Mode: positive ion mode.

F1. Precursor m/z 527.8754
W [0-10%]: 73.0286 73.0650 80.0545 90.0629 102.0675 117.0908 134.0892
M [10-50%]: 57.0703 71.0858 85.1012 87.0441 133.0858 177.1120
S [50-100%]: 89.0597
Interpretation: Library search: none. Formula: undetermined. Small ions: 133.0858 C6H13O3+, 89.0597 C4H9O2+, 87.0441 C4H7O2+, 85.1012 C6H13+, 73.0650 C4H9O+, 73.0286 C3H5O2+, 71.0858 C5H11+, 57.0703 C4H9+. Commonly read as 133.0858 (polyethylene glycol unit), 89.0597 (polyethylene glycol unit), though other structures fit. Elutes at 418 s.

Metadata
Source given for the study: environmental samples
MS platform: Q Exactive
Method: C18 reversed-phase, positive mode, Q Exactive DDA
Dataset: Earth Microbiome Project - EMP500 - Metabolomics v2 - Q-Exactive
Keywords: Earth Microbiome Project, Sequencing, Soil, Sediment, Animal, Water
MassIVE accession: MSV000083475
